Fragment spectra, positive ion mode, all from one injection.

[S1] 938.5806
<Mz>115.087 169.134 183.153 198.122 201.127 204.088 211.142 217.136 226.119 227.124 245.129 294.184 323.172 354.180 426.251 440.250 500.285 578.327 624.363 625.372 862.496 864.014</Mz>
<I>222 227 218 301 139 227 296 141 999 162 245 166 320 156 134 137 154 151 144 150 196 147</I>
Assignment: Low-mass fragments fit 169.134 C9H17N2O+, 115.087 C5H11N2O+. Elutes at 5.0 min.

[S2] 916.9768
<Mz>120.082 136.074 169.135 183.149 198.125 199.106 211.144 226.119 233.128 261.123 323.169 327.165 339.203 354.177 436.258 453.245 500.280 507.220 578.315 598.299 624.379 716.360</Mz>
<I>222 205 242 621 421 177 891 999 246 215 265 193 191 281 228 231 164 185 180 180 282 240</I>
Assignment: Low-mass fragments fit 120.082 C8H10N+. Commonly read as 120.082 (phenylalanine immonium), though other structures fit. Elutes at 5.0 min.

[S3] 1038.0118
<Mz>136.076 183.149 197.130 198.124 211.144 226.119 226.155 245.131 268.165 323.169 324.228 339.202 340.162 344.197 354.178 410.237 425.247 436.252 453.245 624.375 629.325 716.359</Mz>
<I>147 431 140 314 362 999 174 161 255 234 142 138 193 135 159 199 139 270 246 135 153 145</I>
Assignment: Low-mass fragments fit 136.076 C8H10NO+. Elutes at 5.0 min.

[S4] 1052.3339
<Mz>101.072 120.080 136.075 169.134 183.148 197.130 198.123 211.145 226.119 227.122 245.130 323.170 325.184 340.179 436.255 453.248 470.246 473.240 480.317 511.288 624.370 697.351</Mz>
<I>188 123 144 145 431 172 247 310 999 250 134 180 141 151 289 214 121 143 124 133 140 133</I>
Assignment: Low-mass fragments fit 169.134 C9H17N2O+, 120.080 C8H10N+. Elutes at 5.0 min.

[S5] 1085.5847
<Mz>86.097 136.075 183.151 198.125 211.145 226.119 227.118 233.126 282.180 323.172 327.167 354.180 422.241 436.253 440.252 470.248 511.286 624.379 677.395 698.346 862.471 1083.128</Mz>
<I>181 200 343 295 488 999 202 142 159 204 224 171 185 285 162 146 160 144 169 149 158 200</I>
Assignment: Low-mass fragments fit 86.097 C5H12N+. Commonly read as 86.097 (leucine or isoleucine immonium), though other structures fit. Elutes at 5.1 min.

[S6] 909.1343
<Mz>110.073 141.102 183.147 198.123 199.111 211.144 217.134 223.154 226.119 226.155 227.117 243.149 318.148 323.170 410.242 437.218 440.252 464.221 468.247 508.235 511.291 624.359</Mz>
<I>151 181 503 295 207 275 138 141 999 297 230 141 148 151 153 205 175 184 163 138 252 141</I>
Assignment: Not annotated. Elutes at 5.2 min.

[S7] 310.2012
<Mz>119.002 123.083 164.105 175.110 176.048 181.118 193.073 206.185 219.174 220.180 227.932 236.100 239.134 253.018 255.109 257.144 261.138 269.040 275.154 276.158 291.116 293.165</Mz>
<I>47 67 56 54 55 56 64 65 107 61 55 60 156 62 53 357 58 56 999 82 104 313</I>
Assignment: Best ion formula, uncertain: C17H28NO4+. Elutes at 6.9 min.

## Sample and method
Species: Homo sapiens
MS platform: maXis
Extract: methanol-water (4:1)
Method: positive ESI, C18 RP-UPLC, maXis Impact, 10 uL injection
Material: breast milk
Clinical group: healthy
MassIVE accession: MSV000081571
